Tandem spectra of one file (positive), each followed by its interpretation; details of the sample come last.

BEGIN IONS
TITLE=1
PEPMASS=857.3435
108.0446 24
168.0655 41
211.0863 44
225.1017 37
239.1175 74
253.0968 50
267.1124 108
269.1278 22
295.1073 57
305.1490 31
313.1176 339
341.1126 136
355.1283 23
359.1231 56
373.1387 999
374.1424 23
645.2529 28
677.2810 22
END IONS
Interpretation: Best ion formula, uncertain: C41H53N4O16+. (p = 0.67). CE 27.5.
Peak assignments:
- m/z 168.0655 C8H10NO3+
- m/z 211.0863 C13H11N2O+
- m/z 239.1175 C15H15N2O+
- m/z 253.0968 C15H13N2O2+
- m/z 267.1124 C16H15N2O2+
- m/z 295.1073 C17H15N2O3+
- m/z 313.1176 C17H17N2O4+
- m/z 341.1126 C18H17N2O5+
- m/z 359.1231 C18H19N2O6+
- m/z 373.1387 C19H21N2O6+

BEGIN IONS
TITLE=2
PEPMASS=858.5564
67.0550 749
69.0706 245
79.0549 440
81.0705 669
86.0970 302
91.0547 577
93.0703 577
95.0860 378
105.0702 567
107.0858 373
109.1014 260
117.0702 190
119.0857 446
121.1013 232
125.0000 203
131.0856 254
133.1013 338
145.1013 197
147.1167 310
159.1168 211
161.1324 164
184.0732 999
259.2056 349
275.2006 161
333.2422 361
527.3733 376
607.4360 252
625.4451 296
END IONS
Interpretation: By mass alone: 161.1324 C12H17+, 159.1168 C12H15+, 147.1167 C11H15+, 145.1013 C11H13+, 133.1013 C10H13+, 131.0856 C10H11+, 121.1013 C9H13+, 119.0857 C9H11+, 117.0702 C9H9+, 109.1014 C8H13+, 107.0858 C8H11+, 105.0702 C8H9+, 95.0860 C7H11+, 93.0703 C7H9+, 91.0547 C7H7+, 86.0970 C5H12N+. CE 27.5.

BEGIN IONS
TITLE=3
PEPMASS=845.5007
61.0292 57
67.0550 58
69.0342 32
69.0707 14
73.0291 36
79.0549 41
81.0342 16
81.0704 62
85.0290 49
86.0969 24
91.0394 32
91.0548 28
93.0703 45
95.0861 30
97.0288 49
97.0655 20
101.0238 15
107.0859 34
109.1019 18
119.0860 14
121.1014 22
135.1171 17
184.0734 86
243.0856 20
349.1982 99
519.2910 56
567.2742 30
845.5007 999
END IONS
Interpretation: By mass alone: 135.1171 C10H15+, 121.1014 C9H13+, 119.0860 C9H11+, 107.0859 C8H11+, 101.0238 C4H5O3+, 97.0288 C5H5O2+, 95.0861 C7H11+, 93.0703 C7H9+, 91.0548 C7H7+, 91.0394 C3H7O3+, 86.0969 C5H12N+, 85.0290 C4H5O2+, 81.0704 C6H9+. CE 27.5.

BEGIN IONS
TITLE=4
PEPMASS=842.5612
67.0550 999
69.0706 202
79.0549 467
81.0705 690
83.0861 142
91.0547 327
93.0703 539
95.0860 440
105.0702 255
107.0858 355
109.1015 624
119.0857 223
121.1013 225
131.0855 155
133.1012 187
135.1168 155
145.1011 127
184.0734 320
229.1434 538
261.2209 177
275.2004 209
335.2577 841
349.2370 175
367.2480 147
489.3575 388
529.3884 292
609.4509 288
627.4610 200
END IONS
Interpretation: By mass alone: 145.1011 C11H13+, 135.1168 C10H15+, 133.1012 C10H13+, 131.0855 C10H11+, 121.1013 C9H13+, 119.0857 C9H11+, 109.1015 C8H13+, 107.0858 C8H11+, 105.0702 C8H9+, 95.0860 C7H11+, 93.0703 C7H9+, 91.0547 C7H7+, 83.0861 C6H11+. CE 27.5.

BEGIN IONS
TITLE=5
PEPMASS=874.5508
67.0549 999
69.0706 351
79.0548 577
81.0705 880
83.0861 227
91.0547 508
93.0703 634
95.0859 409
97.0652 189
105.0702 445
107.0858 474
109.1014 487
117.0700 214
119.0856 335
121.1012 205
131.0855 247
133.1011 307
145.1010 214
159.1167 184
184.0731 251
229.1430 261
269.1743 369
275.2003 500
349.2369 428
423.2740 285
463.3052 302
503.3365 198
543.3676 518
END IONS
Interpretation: By mass alone: 159.1167 C12H15+, 145.1010 C11H13+, 133.1011 C10H13+, 131.0855 C10H11+, 121.1012 C9H13+, 119.0856 C9H11+, 117.0700 C9H9+, 109.1014 C8H13+, 107.0858 C8H11+, 105.0702 C8H9+, 97.0652 C6H9O+, 95.0859 C7H11+, 93.0703 C7H9+, 91.0547 C7H7+, 83.0861 C6H11+, 81.0705 C6H9+, 79.0548 C6H7+. CE 27.5.

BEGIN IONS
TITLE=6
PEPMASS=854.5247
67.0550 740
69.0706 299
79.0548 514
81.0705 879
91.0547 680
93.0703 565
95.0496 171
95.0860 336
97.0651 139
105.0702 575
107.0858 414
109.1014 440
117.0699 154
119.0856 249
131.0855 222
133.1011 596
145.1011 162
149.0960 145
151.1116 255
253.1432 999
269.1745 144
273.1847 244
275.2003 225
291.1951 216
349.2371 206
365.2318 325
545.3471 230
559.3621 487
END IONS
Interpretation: By mass alone: 151.1116 C10H15O+, 149.0960 C10H13O+, 145.1011 C11H13+, 133.1011 C10H13+, 131.0855 C10H11+, 119.0856 C9H11+, 117.0699 C9H9+, 109.1014 C8H13+, 107.0858 C8H11+, 105.0702 C8H9+, 97.0651 C6H9O+, 95.0860 C7H11+, 95.0496 C6H7O+, 93.0703 C7H9+, 91.0547 C7H7+, 81.0705 C6H9+, 79.0548 C6H7+. CE 27.5.

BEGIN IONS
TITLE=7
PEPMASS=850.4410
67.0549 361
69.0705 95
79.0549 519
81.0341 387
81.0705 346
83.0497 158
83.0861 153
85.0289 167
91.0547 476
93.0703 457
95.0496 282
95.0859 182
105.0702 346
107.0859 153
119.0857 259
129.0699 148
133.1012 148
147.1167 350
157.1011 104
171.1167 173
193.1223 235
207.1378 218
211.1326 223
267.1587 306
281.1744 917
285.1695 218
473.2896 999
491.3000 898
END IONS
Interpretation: Ion C40H68NO18+, likely [M+NH4]+ of C40H64O18; structure open. (p = 0.85). CE 27.5.
Peak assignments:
- m/z 67.0549 C5H7+
- m/z 69.0705 C5H9+
- m/z 79.0549 C6H7+
- m/z 81.0341 C5H5O+
- m/z 81.0705 C6H9+
- m/z 83.0497 C5H7O+
- m/z 83.0861 C6H11+
- m/z 85.0289 C4H5O2+
- m/z 91.0547 C7H7+
- m/z 93.0703 C7H9+
- m/z 95.0496 C6H7O+
- m/z 95.0859 C7H11+
- m/z 105.0702 C8H9+
- m/z 107.0859 C8H11+
- m/z 119.0857 C9H11+
- m/z 129.0699 C10H9+
- m/z 133.1012 C10H13+
- m/z 147.1167 C11H15+
- m/z 157.1011 C12H13+
- m/z 171.1167 C13H15+
- m/z 193.1223 C12H17O2+
- m/z 207.1378 C13H19O2+
- m/z 211.1326 C12H19O3+
- m/z 267.1587 C15H23O4+
- m/z 281.1744 C16H25O4+
- m/z 285.1695 C15H25O5+
- m/z 473.2896 C28H41O6+
- m/z 491.3000 C28H43O7+

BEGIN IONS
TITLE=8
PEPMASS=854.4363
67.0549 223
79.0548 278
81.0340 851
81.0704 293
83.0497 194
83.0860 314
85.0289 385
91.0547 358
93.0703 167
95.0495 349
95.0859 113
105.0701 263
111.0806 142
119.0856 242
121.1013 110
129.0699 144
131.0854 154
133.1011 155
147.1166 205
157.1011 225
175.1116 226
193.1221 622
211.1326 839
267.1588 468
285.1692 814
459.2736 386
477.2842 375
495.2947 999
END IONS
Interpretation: Best ion formula, uncertain: C39H68NO19+. (p = 0.63). CE 27.5.
Peak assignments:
- m/z 67.0549 C5H7+
- m/z 79.0548 C6H7+
- m/z 81.0340 C5H5O+
- m/z 81.0704 C6H9+
- m/z 83.0497 C5H7O+
- m/z 83.0860 C6H11+
- m/z 85.0289 C4H5O2+
- m/z 91.0547 C7H7+
- m/z 93.0703 C7H9+
- m/z 95.0495 C6H7O+
- m/z 95.0859 C7H11+
- m/z 105.0701 C8H9+
- m/z 111.0806 C7H11O+
- m/z 119.0856 C9H11+
- m/z 121.1013 C9H13+
- m/z 129.0699 C10H9+
- m/z 131.0854 C10H11+
- m/z 133.1011 C10H13+
- m/z 147.1166 C11H15+
- m/z 157.1011 C12H13+
- m/z 175.1116 C12H15O+
- m/z 193.1221 C12H17O2+
- m/z 211.1326 C12H19O3+
- m/z 267.1588 C15H23O4+
- m/z 285.1692 C15H25O5+
- m/z 459.2736 C27H39O6+
- m/z 477.2842 C27H41O7+
- m/z 495.2947 C27H43O8+

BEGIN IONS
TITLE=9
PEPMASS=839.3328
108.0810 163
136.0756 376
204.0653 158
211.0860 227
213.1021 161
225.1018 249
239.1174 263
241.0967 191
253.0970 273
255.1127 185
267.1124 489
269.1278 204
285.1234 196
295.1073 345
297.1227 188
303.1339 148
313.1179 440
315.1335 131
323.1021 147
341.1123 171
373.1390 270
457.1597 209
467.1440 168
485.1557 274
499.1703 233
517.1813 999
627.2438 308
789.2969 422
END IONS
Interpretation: By mass alone: 136.0756 C8H10NO+, 108.0810 C7H10N+. CE 27.5.

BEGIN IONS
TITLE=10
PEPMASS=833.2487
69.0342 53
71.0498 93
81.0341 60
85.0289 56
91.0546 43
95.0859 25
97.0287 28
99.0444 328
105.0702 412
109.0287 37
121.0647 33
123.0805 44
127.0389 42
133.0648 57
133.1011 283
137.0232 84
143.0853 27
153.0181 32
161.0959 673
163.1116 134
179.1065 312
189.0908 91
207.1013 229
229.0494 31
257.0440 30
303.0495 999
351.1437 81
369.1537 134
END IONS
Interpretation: By mass alone: 163.1116 C11H15O+, 133.1011 C10H13+, 105.0702 C8H9+, 99.0444 C5H7O2+, 85.0289 C4H5O2+, 81.0341 C5H5O+. CE 27.5.

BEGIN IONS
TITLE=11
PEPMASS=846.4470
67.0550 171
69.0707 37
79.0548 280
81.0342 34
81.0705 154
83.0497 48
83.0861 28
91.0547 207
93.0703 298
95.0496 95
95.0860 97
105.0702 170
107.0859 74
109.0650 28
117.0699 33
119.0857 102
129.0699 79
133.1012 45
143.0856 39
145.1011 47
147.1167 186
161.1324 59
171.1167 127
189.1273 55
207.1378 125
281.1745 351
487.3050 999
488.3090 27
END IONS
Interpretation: Ion C41H68NO17+, likely [M+NH4]+ of C41H64O17; structure open. (p = 0.81). CE 27.5.
Peak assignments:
- m/z 67.0550 C5H7+
- m/z 79.0548 C6H7+
- m/z 81.0705 C6H9+
- m/z 83.0497 C5H7O+
- m/z 91.0547 C7H7+
- m/z 93.0703 C7H9+
- m/z 95.0496 C6H7O+
- m/z 95.0860 C7H11+
- m/z 105.0702 C8H9+
- m/z 107.0859 C8H11+
- m/z 119.0857 C9H11+
- m/z 129.0699 C10H9+
- m/z 133.1012 C10H13+
- m/z 145.1011 C11H13+
- m/z 147.1167 C11H15+
- m/z 161.1324 C12H17+
- m/z 171.1167 C13H15+
- m/z 189.1273 C13H17O+
- m/z 207.1378 C13H19O2+
- m/z 281.1745 C16H25O4+
- m/z 487.3050 C29H43O6+

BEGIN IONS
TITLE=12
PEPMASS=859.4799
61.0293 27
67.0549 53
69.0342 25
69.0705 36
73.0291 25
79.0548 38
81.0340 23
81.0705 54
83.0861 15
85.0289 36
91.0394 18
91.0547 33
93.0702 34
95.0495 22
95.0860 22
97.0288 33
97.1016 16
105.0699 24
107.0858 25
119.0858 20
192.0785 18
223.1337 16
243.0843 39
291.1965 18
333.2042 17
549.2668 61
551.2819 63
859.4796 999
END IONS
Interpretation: Best ion formula, uncertain: C45H72NaO14+. (p = 0.65). CE 27.5.
Peak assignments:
- m/z 61.0293 C2H5O2+
- m/z 67.0549 C5H7+
- m/z 69.0342 C4H5O+
- m/z 69.0705 C5H9+
- m/z 73.0291 C3H5O2+
- m/z 79.0548 C6H7+
- m/z 81.0340 C5H5O+
- m/z 81.0705 C6H9+
- m/z 83.0861 C6H11+
- m/z 85.0289 C4H5O2+
- m/z 91.0394 C3H7O3+
- m/z 91.0547 C7H7+
- m/z 93.0702 C7H9+
- m/z 95.0495 C6H7O+
- m/z 95.0860 C7H11+
- m/z 97.0288 C5H5O2+
- m/z 97.1016 C7H13+
- m/z 105.0699 C8H9+
- m/z 107.0858 C8H11+
- m/z 119.0858 C9H11+
- m/z 192.0785 C11H12O3+•
- m/z 223.1337 C13H19O3+
- m/z 243.0843 C9H16NaO6+
- m/z 291.1965 C18H27O3+
- m/z 333.2042 C18H30NaO4+
- m/z 549.2668 C27H42NaO10+
- m/z 551.2819 C27H44NaO10+
- m/z 859.4796 precursor

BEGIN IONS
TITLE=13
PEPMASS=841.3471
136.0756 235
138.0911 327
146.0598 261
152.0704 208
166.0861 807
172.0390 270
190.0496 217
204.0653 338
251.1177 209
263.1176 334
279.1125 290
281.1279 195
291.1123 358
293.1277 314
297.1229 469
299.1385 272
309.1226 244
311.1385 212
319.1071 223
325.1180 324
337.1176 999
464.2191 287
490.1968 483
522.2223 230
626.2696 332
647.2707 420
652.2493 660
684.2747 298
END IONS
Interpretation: [M+H]+ of C41H52N4O15; a weak lead is COC(=O)C1C(=O)c2c([nH]c(Cc3[nH]c(C=O)c(C)c3CCOC3OC(CO)C(O)C(O)C3O)c2C)C1c1[nH]c(CC2NC(=O)C(C(O)CO)=C2C)c(C)c1CCC(=O)O or something close to it. (p = 0.54). CE 27.5.
Peak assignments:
- m/z 136.0756 C8H10NO+
- m/z 138.0911 C8H12NO+
- m/z 146.0598 C9H8NO+
- m/z 152.0704 C8H10NO2+
- m/z 166.0861 C9H12NO2+
- m/z 172.0390 C10H6NO2+
- m/z 190.0496 C10H8NO3+
- m/z 204.0653 C11H10NO3+
- m/z 251.1177 C16H15N2O+
- m/z 263.1176 C17H15N2O+
- m/z 279.1125 C17H15N2O2+
- m/z 281.1279 C17H17N2O2+
- m/z 291.1123 C18H15N2O2+
- m/z 293.1277 C18H17N2O2+
- m/z 297.1229 C17H17N2O3+
- m/z 299.1385 C17H19N2O3+
- m/z 309.1226 C18H17N2O3+
- m/z 311.1385 C18H19N2O3+
- m/z 319.1071 C19H15N2O3+
- m/z 325.1180 C18H17N2O4+
- m/z 337.1176 C19H17N2O4+
- m/z 464.2191 C26H30N3O5+
- m/z 490.1968 C27H28N3O6+
- m/z 522.2223 C28H32N3O7+
- m/z 626.2696 C32H40N3O10+
- m/z 652.2493 C33H38N3O11+
Ranked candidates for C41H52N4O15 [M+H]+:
- COC(=O)C1C(=O)c2c([nH]c(Cc3[nH]c(C=O)c(C)c3CCOC3OC(CO)C(O)C(O)C3O)c2C)C1c1[nH]c(CC2NC(=O)C(C(O)CO)=C2C)c(C)c1CCC(=O)O (0.54)
- COC(=O)C1C(=O)c2c([nH]c(Cc3[nH]c(C=O)c(C)c3CCO)c2C)C1c1[nH]c(CC2NC(=O)C(C(O)CO)=C2C)c(C)c1CCC(=O)OC1OC(CO)C(O)C(O)C1O (in silico) (0.03)
- none of these (0.43)

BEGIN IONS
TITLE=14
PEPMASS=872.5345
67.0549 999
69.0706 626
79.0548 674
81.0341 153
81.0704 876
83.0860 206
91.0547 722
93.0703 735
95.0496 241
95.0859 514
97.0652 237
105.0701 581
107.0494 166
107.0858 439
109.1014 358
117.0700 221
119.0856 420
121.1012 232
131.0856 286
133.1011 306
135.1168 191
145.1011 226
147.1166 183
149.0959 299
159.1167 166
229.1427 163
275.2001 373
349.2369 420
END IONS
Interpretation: By mass alone: 159.1167 C12H15+, 149.0959 C10H13O+, 147.1166 C11H15+, 145.1011 C11H13+, 135.1168 C10H15+, 133.1011 C10H13+, 131.0856 C10H11+, 121.1012 C9H13+, 119.0856 C9H11+, 117.0700 C9H9+, 109.1014 C8H13+, 107.0858 C8H11+, 107.0494 C7H7O+, 105.0701 C8H9+, 97.0652 C6H9O+, 95.0859 C7H11+, 95.0496 C6H7O+, 93.0703 C7H9+, 91.0547 C7H7+, 83.0860 C6H11+, 81.0704 C6H9+, 81.0341 C5H5O+, 79.0548 C6H7+. CE 27.5.

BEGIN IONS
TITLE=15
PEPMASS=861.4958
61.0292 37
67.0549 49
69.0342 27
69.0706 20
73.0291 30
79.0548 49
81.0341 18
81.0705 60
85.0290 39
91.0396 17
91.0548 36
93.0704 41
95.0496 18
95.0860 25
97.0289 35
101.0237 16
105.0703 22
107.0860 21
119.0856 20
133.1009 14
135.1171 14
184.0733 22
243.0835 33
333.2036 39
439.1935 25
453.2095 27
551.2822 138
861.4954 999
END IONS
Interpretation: By mass alone: 135.1171 C10H15+, 133.1009 C10H13+, 119.0856 C9H11+, 107.0860 C8H11+, 105.0703 C8H9+, 101.0237 C4H5O3+, 97.0289 C5H5O2+, 95.0860 C7H11+, 95.0496 C6H7O+, 93.0704 C7H9+, 91.0548 C7H7+, 85.0290 C4H5O2+, 81.0341 C5H5O+, 79.0548 C6H7+. CE 27.5.

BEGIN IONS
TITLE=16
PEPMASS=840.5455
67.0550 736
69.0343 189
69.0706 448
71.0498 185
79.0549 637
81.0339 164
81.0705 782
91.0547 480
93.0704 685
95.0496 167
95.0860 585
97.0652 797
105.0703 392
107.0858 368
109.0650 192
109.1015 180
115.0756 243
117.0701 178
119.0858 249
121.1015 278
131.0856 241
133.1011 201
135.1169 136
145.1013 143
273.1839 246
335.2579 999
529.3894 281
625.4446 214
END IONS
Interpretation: By mass alone: 145.1013 C11H13+, 135.1169 C10H15+, 133.1011 C10H13+, 131.0856 C10H11+, 121.1015 C9H13+, 119.0858 C9H11+, 117.0701 C9H9+, 115.0756 C6H11O2+, 109.1015 C8H13+, 109.0650 C7H9O+, 107.0858 C8H11+, 105.0703 C8H9+, 97.0652 C6H9O+, 95.0860 C7H11+, 95.0496 C6H7O+, 93.0704 C7H9+, 91.0547 C7H7+, 81.0705 C6H9+, 81.0339 C5H5O+. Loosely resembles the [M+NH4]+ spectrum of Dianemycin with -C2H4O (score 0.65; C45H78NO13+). CE 27.5.

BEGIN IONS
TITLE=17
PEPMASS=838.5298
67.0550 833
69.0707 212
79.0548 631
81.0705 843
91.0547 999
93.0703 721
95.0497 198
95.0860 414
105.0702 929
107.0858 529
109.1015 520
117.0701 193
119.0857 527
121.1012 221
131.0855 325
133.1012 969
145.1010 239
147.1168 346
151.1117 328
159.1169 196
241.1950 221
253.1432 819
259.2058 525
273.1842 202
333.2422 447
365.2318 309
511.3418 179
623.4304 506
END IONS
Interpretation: Best ion formula, uncertain: C45H76NO13+. (p = 0.56). CE 27.5.
Peak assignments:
- m/z 67.0550 C5H7+
- m/z 69.0707 C5H9+
- m/z 79.0548 C6H7+
- m/z 81.0705 C6H9+
- m/z 91.0547 C7H7+
- m/z 93.0703 C7H9+
- m/z 95.0497 C6H7O+
- m/z 95.0860 C7H11+
- m/z 105.0702 C8H9+
- m/z 107.0858 C8H11+
- m/z 109.1015 C8H13+
- m/z 117.0701 C9H9+
- m/z 119.0857 C9H11+
- m/z 121.1012 C9H13+
- m/z 131.0855 C10H11+
- m/z 133.1012 C10H13+
- m/z 145.1010 C11H13+
- m/z 147.1168 C11H15+
- m/z 151.1117 C10H15O+
- m/z 159.1169 C12H15+
- m/z 241.1950 C18H25+
- m/z 253.1432 C14H21O4+
- m/z 259.2058 C18H27O+
- m/z 273.1842 C18H25O2+
- m/z 333.2422 C21H33O3+
- m/z 365.2318 C21H33O5+
- m/z 511.3418 C32H47O5+

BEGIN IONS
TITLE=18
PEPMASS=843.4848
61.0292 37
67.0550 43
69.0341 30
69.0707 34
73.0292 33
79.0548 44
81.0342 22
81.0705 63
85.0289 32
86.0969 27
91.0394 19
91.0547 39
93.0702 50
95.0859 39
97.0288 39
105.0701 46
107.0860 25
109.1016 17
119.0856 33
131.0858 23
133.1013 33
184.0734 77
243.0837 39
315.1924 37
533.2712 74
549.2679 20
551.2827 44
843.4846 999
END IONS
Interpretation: By mass alone: 133.1013 C10H13+, 131.0858 C10H11+, 119.0856 C9H11+, 109.1016 C8H13+, 107.0860 C8H11+, 105.0701 C8H9+, 97.0288 C5H5O2+, 95.0859 C7H11+, 93.0702 C7H9+, 91.0547 C7H7+, 91.0394 C3H7O3+, 86.0969 C5H12N+, 85.0289 C4H5O2+, 79.0548 C6H7+. CE 27.5.

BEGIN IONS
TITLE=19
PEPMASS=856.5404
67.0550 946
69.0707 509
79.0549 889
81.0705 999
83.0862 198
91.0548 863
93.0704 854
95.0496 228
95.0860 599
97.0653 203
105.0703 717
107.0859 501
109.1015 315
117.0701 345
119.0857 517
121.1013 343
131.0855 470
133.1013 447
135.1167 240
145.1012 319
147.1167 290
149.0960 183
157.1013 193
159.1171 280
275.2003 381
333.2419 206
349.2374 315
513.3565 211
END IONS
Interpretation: By mass alone: 159.1171 C12H15+, 157.1013 C12H13+, 149.0960 C10H13O+, 147.1167 C11H15+, 145.1012 C11H13+, 135.1167 C10H15+, 133.1013 C10H13+, 131.0855 C10H11+, 121.1013 C9H13+, 119.0857 C9H11+, 117.0701 C9H9+, 109.1015 C8H13+, 107.0859 C8H11+, 105.0703 C8H9+, 97.0653 C6H9O+, 95.0860 C7H11+, 95.0496 C6H7O+, 93.0704 C7H9+, 91.0548 C7H7+. CE 27.5.
